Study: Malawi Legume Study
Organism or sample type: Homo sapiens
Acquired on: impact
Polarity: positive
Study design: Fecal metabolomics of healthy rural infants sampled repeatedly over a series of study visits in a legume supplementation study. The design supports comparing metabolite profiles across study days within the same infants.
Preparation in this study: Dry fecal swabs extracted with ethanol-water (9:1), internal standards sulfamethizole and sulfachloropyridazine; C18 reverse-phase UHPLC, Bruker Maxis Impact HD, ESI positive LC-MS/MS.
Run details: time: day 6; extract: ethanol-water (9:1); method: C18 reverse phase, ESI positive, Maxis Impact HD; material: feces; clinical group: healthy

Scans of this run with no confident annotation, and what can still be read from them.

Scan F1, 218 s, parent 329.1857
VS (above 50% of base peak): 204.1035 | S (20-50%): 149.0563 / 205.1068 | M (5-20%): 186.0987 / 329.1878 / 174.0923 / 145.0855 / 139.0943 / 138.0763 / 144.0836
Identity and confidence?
Tentative composition C19H25N2O3+.

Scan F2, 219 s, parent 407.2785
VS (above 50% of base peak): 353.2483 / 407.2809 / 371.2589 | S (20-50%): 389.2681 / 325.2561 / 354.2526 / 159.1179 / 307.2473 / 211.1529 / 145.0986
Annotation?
Precursor loses H2O to 389.2681, 2 H2O to 371.2589, 3 H2O to 353.2483. [M+H]+ of C24H38O5; probably 3-alpha-7-beta-12-keto, CC(CCC(=O)O)C1CCC2C3C(O)CC4CC(O)CCC4(C)C3CC(=O)C12C or a near isomer.
Structure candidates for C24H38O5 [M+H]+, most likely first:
  0.46 3-alpha-7-beta-12-keto, CC(CCC(=O)O)C1CCC2C3C(O)CC4CC(O)CCC4(C)C3CC(=O)C12C
  0.11 3alpha,12beta-Dihydroxy-11-oxo-5beta-cholan-24-oic Acid, CC(CCC(=O)O)C1CCC2C3CCC4CC(O)CCC4(C)C3C(=O)C(O)C12C
  0.06 3alpha,9alpha-Dihydroxy-11-oxo-5beta-cholan-24-oic Acid, CC(CCC(=O)O)C1CCC2C3CCC4CC(O)CCC4(C)C3(O)C(=O)CC12C
  0.06 CC(CCC(=O)O)C1CCC2C3C(O)CC4CC(O)CCC4(C)C3C(=O)CC12C
  0.04 CC(CCC(=O)O)C1CC(=O)C2C3CCC4CC(O)CCC4(C)C3CC(O)C12C
  0.27 something else

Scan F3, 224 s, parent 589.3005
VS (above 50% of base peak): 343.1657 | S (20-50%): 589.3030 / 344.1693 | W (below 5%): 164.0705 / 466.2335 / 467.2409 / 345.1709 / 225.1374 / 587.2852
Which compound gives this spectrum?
[M+H]+ of C33H40N4O6; best candidate, uncertain: C=CC1=C(C)C(CC2=NC(=Cc3[nH]c(CC4NC(=O)C(C)=C4CC)c(C)c3CCC(=O)O)C(CCC(=O)O)=C2C)NC1=O. Class: Tetrapyrroles and derivatives.
Structure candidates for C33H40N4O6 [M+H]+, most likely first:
  0.59 C=CC1=C(C)C(CC2=NC(=Cc3[nH]c(CC4NC(=O)C(C)=C4CC)c(C)c3CCC(=O)O)C(CCC(=O)O)=C2C)NC1=O
  0.41 something else

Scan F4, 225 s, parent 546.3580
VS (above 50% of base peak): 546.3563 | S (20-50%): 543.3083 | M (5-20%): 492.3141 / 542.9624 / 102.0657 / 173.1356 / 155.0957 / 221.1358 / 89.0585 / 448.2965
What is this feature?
Tentative composition C30H48N3O6+. A better scan would help confirm this.

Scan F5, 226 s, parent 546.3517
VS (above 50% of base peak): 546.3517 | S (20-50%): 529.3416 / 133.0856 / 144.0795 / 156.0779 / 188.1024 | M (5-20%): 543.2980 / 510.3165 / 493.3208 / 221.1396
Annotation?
Tentative composition C30H48N3O6+. A better scan would help confirm this.

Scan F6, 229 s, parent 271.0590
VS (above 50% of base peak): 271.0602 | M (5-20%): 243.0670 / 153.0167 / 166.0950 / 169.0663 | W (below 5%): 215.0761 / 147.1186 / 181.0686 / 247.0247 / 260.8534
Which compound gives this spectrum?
Tentative composition C15H11O5+.

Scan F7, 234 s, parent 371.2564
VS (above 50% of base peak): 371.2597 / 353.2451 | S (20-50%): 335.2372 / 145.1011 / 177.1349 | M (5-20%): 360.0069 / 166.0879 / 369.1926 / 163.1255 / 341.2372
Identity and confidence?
Precursor loses H2O to 353.2451, 2 H2O to 335.2372. Composition C24H35O3+; not identified further. A better scan would help confirm this.

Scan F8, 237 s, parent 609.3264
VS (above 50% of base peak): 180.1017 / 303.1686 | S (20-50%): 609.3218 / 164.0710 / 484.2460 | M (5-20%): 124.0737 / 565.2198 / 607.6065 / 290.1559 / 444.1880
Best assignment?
Tentative composition C33H45N4O7+. A better scan would help confirm this.

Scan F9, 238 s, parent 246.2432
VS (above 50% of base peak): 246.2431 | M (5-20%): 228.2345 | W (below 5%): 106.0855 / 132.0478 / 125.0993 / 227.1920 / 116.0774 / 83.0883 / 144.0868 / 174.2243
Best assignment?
Composition C14H32NO2+; not identified further.

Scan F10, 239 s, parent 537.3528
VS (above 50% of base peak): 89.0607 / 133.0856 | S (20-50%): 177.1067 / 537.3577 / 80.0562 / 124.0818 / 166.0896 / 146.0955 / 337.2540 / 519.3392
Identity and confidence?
Precursor loses H2O to 519.3392. [M+H]+ of C29H48N2O7; a weak lead is Gln-CA, CC(CCC(=O)NC(CCC(N)=O)C(=O)O)C1CCC2C3C(O)CC4CC(O)CCC4(C)C3CC(O)C12C or something close to it. A better scan would help confirm this.

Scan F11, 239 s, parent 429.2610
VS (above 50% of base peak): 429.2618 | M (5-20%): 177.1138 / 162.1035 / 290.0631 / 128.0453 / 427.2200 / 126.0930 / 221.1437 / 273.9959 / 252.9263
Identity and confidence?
Composition C24H38NaO5+; not identified further. This ion alone may not settle the call.

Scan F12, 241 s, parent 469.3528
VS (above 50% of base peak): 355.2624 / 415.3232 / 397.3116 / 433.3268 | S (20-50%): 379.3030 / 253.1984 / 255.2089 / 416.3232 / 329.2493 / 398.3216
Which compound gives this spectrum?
Precursor loses 3 H2O to 415.3232. Tentative composition C27H49O6+.

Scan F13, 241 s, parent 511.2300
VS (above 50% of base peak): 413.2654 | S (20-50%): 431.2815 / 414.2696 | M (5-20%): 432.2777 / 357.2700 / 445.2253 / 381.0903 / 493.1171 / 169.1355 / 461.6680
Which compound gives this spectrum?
Likely formula C24H40O8S ([M+Na]+, ion C24H40NaO8S+). A better scan would help confirm this.
Structure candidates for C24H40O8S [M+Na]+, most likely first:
  0.10 Cholic acid 3-sulfate, CC(CCC(=O)O)C1CCC2C3C(O)CC4CC(OS(=O)(=O)O)CCC4(C)C3CC(O)C12C
  0.90 something else

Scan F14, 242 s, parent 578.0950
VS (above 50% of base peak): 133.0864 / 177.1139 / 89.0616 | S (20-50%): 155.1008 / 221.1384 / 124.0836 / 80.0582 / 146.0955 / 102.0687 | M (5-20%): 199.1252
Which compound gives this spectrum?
Unassigned.

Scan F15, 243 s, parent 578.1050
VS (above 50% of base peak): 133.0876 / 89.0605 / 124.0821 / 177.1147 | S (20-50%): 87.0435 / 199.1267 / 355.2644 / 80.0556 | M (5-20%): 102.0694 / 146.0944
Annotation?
By mass alone: 89.0605 C4H9O2+, 87.0435 C4H7O2+.

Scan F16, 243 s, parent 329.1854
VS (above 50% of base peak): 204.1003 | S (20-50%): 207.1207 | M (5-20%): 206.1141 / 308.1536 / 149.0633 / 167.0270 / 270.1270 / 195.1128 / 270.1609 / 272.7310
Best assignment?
Tentative composition C19H25N2O3+. A better scan would help confirm this.

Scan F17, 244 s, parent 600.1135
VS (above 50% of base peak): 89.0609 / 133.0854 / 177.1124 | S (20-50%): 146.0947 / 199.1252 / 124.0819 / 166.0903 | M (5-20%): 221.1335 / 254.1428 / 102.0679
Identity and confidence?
By mass alone: 89.0609 C4H9O2+.

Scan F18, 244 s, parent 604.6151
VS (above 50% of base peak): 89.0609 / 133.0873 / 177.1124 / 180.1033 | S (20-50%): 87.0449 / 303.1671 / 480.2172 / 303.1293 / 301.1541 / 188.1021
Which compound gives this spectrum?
By mass alone: 89.0609 C4H9O2+, 87.0449 C4H7O2+.

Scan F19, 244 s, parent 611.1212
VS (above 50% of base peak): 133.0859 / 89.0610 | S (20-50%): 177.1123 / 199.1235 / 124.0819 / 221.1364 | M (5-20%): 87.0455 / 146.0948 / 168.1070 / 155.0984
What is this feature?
By mass alone: 89.0610 C4H9O2+.

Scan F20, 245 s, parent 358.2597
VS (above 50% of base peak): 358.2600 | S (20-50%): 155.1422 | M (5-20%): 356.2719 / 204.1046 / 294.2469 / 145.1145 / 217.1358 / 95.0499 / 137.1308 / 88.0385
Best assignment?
Tentative composition C19H36NO5+. A better scan would help confirm this.

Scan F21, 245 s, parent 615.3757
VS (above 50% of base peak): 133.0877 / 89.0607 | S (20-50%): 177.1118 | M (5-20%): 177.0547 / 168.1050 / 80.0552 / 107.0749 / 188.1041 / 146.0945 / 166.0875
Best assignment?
Composition C32H55O11+; not identified further. A better scan would help confirm this. Much of the strong signal is not assigned to this ion.

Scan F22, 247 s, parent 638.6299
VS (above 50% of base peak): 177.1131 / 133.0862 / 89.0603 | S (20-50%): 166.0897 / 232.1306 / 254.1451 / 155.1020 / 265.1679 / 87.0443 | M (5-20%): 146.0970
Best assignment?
By mass alone: 146.0970 C10H12N+, 89.0603 C4H9O2+, 87.0443 C4H7O2+.

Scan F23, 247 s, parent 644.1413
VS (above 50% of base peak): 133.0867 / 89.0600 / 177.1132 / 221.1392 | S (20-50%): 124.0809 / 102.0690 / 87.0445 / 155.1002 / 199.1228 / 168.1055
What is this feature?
By mass alone: 133.0867 C6H13O3+, 89.0600 C4H9O2+, 87.0445 C4H7O2+.

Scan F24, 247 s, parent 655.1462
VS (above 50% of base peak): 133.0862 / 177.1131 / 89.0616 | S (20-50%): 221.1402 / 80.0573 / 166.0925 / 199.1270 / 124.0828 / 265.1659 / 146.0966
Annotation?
By mass alone: 146.0966 C10H12N+.

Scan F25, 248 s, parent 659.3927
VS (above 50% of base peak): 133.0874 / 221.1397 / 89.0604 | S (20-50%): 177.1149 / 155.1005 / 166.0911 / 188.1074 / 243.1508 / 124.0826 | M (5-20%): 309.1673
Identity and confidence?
By mass alone: 89.0604 C4H9O2+.

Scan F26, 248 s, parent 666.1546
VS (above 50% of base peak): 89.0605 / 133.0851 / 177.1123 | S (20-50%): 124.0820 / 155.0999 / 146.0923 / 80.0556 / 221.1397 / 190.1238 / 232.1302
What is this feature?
By mass alone: 89.0605 C4H9O2+.

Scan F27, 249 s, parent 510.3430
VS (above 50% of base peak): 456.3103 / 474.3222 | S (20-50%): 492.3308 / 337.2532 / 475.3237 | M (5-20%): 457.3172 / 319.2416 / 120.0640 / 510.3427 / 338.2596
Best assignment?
Precursor loses H2O to 492.3308, 2 H2O to 474.3222, 3 H2O to 456.3103. [M+H]+ of C28H47NO7; probably Thr-CA, CC(O)C(NC(=O)CCC(C)C1CCC2C3C(O)CC4CC(O)CCC4(C)C3CC(O)C12C)C(=O)O or a near isomer.

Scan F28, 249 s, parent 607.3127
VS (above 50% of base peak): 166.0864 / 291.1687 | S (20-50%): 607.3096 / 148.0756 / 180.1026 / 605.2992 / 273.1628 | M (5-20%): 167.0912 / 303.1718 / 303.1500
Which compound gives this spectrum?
Tentative composition C33H43N4O7+.

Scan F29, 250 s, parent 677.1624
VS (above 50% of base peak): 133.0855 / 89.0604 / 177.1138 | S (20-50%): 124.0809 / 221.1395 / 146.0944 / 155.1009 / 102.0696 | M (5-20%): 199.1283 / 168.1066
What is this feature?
By mass alone: 89.0604 C4H9O2+.

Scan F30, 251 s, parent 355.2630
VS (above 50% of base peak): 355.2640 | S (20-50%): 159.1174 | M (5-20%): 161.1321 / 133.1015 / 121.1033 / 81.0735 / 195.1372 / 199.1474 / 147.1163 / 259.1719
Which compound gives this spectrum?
Tentative composition C24H35O2+. Possibly formed in the source.

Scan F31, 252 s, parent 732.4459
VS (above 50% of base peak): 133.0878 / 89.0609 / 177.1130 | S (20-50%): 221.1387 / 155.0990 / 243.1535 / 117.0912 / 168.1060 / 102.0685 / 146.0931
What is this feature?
By mass alone: 89.0609 C4H9O2+.

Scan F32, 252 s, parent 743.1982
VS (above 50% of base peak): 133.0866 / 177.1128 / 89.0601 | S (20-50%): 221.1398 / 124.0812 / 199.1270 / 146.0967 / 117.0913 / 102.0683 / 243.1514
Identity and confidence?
By mass alone: 146.0967 C10H12N+, 89.0601 C4H9O2+.

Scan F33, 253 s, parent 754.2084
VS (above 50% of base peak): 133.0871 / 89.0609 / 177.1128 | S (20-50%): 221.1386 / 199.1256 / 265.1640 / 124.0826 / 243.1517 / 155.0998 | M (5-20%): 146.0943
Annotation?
By mass alone: 89.0609 C4H9O2+.

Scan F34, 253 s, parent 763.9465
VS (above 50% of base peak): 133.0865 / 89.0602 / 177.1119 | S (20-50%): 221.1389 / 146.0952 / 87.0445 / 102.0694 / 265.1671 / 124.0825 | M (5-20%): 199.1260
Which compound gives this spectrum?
By mass alone: 89.0602 C4H9O2+, 87.0445 C4H7O2+.
